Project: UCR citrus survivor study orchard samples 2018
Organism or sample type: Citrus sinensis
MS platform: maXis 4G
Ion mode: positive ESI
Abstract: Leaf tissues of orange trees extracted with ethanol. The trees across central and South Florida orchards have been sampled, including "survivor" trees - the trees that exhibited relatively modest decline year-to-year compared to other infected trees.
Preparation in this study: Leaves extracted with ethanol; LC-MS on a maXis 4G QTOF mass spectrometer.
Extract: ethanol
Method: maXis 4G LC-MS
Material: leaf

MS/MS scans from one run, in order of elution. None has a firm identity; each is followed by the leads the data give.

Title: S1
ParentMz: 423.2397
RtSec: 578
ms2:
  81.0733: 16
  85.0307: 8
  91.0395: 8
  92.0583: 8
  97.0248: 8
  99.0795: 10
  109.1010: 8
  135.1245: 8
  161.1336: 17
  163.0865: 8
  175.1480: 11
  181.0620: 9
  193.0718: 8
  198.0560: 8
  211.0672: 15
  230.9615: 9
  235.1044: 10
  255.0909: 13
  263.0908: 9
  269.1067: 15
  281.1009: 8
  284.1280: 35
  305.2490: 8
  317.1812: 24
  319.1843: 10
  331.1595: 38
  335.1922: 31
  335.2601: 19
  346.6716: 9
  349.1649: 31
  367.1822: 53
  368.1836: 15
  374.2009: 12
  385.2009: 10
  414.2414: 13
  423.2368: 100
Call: Low-mass fragments fit 109.1010 C8H13+, 91.0395 C3H7O3+. Formula: undetermined. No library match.

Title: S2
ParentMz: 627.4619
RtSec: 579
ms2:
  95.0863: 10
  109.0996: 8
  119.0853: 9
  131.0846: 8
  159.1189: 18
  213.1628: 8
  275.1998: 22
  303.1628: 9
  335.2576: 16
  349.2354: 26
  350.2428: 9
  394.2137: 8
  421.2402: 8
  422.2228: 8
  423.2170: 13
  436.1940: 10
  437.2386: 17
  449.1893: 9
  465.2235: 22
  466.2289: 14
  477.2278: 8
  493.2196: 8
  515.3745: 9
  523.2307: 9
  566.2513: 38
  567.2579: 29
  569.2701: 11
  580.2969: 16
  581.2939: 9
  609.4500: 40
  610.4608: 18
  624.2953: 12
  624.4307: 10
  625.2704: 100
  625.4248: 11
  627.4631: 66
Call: Best ion formula, uncertain: C39H63O6+. This scan alone may not settle the call. Much of the strong signal is not assigned to this ion.

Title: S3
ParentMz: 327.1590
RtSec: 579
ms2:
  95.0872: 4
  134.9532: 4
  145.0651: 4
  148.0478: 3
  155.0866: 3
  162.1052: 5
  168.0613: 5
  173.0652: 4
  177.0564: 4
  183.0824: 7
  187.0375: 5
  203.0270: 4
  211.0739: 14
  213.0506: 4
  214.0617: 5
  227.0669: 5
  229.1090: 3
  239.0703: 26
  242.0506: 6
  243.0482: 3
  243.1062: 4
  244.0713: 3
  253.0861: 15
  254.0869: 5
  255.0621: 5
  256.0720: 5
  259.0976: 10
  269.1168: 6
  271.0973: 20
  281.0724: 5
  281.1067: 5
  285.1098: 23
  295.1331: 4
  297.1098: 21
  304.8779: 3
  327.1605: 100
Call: Likely formula C20H22O4 ([M+H]+, ion C20H23O4+).

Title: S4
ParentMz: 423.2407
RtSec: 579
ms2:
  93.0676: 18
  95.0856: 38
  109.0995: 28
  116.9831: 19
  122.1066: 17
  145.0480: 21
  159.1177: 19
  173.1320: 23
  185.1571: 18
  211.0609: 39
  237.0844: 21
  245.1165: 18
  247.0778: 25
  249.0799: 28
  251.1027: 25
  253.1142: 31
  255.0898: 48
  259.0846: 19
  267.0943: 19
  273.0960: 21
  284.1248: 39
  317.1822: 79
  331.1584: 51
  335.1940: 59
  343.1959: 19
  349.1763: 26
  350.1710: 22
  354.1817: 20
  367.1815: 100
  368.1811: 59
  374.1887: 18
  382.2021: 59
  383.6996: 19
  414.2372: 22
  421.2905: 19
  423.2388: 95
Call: Low-mass fragments fit 173.1320 C13H17+, 159.1177 C12H15+, 95.0856 C7H11+. Formula: undetermined. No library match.

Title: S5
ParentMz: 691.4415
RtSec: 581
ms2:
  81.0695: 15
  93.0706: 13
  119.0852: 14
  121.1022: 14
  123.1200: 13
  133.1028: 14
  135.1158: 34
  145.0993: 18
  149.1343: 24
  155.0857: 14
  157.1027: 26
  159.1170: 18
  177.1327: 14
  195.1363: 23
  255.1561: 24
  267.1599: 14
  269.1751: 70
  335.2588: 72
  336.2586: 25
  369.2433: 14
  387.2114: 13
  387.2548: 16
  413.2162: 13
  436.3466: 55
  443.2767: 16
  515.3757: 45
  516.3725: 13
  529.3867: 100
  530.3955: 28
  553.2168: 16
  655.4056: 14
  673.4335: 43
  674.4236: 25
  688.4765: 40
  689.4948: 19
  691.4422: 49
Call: Best ion formula, uncertain: C39H63O10+. This scan alone may not settle the call.

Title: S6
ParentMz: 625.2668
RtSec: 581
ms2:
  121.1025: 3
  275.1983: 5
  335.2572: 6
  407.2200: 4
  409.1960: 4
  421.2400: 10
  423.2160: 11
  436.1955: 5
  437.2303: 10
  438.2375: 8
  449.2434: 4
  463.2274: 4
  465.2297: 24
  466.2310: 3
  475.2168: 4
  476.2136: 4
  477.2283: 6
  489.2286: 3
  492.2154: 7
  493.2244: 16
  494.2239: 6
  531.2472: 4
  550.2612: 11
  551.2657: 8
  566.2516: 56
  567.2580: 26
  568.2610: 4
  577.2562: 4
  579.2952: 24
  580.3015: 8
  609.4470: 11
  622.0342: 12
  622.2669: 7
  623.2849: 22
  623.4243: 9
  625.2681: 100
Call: Best ion formula, uncertain: C35H37N4O7+.
Assigned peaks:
  421.2400: C28H29N4+
  423.2160: C26H31O5+
  438.2375: C25H32N3O4+
  449.2434: C27H33N2O4+
  463.2274: C32H31O3+
  465.2297: C29H29N4O2+
  476.2136: C34H26N3+
  493.2244: C30H29N4O3+
  494.2239: C34H28N3O+
  551.2657: C33H35N4O4+ loss of C2H2O3
  566.2516: C33H34N4O5+•
  625.2681: C35H37N4O7+ (precursor)

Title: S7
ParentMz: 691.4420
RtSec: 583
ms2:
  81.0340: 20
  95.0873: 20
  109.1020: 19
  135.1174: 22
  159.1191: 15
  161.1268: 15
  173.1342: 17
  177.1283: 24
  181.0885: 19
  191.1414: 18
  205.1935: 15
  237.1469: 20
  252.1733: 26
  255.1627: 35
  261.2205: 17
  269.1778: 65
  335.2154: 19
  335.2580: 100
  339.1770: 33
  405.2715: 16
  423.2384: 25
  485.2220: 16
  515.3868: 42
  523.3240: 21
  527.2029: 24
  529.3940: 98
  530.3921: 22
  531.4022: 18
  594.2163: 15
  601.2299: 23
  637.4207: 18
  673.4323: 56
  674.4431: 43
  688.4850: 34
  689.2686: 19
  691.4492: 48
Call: Best ion formula, uncertain: C39H63O10+. This scan alone may not settle the call.

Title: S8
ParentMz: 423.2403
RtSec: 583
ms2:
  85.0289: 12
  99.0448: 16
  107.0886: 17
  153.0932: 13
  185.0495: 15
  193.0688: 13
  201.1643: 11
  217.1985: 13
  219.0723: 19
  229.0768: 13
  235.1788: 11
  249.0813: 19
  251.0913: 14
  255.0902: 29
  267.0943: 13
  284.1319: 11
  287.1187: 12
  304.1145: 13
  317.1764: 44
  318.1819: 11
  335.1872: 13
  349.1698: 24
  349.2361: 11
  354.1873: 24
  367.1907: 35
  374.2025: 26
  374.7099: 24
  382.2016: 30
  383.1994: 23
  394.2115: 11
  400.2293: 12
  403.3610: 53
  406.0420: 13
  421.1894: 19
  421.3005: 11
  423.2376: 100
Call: Low-mass fragments fit 99.0448 C5H7O2+, 85.0289 C4H5O2+. Formula: undetermined. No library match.

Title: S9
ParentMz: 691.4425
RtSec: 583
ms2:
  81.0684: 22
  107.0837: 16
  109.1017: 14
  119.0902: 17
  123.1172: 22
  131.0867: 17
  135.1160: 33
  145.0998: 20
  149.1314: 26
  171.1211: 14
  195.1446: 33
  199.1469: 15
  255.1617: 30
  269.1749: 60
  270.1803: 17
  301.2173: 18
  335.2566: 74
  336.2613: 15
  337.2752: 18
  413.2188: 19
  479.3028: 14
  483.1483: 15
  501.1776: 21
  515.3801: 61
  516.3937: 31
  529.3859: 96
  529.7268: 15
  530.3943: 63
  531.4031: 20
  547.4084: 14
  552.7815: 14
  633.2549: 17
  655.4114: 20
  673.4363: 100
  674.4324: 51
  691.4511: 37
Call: Best ion formula, uncertain: C39H63O10+. This scan alone may not settle the call.

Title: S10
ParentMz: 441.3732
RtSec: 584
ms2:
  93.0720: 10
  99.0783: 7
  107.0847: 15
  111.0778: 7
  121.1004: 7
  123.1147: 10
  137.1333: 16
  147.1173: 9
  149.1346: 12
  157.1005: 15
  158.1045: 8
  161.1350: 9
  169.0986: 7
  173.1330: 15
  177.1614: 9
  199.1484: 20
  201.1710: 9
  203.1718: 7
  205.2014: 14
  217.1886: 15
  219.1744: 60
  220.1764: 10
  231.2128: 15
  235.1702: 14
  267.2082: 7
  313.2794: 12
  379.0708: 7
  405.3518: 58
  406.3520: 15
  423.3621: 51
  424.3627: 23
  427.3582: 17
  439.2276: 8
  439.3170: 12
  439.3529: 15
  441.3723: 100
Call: Composition C30H49O2+; not identified further.

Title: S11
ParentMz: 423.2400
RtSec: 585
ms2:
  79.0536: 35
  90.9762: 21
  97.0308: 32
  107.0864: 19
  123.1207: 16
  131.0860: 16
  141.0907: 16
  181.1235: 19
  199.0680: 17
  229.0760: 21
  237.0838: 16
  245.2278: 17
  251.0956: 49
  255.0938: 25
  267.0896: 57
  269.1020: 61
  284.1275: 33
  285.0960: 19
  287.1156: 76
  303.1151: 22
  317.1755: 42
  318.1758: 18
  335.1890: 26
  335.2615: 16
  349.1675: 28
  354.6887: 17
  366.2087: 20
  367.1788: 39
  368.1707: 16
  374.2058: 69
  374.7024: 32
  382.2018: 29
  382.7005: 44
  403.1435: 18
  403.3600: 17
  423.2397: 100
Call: Low-mass fragments fit 131.0860 C10H11+. Formula: undetermined. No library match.

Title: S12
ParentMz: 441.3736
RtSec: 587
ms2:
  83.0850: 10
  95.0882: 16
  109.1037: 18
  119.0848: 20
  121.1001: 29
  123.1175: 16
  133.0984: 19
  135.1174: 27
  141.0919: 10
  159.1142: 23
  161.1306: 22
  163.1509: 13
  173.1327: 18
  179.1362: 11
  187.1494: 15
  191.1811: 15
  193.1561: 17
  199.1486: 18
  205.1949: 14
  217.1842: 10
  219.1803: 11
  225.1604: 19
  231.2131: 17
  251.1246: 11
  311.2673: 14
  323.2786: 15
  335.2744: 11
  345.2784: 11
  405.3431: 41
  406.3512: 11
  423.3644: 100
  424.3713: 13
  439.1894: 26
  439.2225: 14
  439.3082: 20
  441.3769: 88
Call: Low-mass fragments fit 173.1327 C13H17+, 135.1174 C10H15+, 123.1175 C9H15+. Formula: undetermined. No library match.

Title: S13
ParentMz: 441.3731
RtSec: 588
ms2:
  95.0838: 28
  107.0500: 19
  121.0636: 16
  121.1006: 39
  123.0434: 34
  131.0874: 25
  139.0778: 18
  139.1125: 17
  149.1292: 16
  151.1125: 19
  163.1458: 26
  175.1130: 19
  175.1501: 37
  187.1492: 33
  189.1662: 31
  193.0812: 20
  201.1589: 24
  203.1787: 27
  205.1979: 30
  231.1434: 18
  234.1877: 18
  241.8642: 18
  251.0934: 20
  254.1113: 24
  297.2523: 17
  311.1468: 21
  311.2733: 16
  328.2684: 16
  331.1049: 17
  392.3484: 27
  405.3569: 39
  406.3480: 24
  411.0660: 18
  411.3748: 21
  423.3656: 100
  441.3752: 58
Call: Best ion formula, uncertain: C30H49O2+. Much of the strong signal is not assigned to this ion.

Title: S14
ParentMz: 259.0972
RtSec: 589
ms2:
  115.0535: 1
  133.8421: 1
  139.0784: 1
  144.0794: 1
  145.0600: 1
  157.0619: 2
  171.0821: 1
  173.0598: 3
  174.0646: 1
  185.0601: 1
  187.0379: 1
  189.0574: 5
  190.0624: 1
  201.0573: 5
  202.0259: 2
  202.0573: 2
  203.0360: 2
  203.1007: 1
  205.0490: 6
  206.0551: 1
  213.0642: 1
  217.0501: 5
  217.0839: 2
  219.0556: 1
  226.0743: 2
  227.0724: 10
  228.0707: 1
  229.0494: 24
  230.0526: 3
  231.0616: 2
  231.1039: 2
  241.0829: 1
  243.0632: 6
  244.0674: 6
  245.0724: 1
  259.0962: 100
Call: Likely Xanthoxyletin, COc1c2c(cc3oc(=O)ccc13)OC(C)(C)C=C2 or a close isomer (C15H14O4, [M+H]+). Likely class: Coumarins and derivatives.
Assigned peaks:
  115.0535: C9H7+
  173.0598: C11H9O2+ loss of C4H6O2
  185.0601: C12H9O2+ loss of C3H6O2
  205.0490: C11H9O4+ loss of C4H6
  217.0501: C12H9O4+ loss of C3H6
  229.0494: C13H9O4+ loss of C2H6
  259.0962: C15H15O4+ (precursor)
Ranked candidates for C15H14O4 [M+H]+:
  Xanthoxyletin, COc1c2c(cc3oc(=O)ccc13)OC(C)(C)C=C2 0.26
  4-methoxy-8,8-dimethylpyrano[2,3-f]chromen-2-one, COc1cc(=O)oc2c3c(ccc12)OC(C)(C)C=C3 0.15
  5-Methoxyseselin, COc1cc2c(c3oc(=O)ccc13)C=CC(C)(C)O2 0.10
  Alloxanthoxyletin, COc1cc2oc(=O)ccc2c2c1C=CC(C)(C)O2 0.10
  5-methoxy-2,2-dimethylpyrano[3,2-h]chromen-9-one, COc1cc2ccc(=O)oc2c2c1C=CC(C)(C)O2 0.07
  not listed 0.32

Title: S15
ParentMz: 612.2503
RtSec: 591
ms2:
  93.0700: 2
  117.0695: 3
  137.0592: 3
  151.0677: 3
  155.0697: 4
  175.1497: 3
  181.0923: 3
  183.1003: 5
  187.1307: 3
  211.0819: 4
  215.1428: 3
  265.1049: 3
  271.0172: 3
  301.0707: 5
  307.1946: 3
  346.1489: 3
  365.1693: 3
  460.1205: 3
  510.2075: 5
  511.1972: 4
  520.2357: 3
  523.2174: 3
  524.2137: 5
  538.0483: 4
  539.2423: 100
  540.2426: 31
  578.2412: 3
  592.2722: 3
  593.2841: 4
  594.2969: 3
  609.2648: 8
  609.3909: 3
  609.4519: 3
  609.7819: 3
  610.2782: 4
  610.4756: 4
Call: Best ion formula, uncertain: C25H42NO16+.

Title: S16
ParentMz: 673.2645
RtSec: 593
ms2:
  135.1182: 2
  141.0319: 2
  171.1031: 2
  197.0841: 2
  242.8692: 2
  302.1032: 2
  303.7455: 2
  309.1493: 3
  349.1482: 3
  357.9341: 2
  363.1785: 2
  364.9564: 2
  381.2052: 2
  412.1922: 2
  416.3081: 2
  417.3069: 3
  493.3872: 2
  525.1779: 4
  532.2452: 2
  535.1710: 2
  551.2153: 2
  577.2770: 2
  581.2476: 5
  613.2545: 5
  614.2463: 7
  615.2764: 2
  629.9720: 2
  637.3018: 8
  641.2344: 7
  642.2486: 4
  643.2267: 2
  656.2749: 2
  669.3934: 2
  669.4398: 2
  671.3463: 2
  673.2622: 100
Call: Best ion formula, uncertain: C36H42NaO11+. This scan alone may not settle the call.
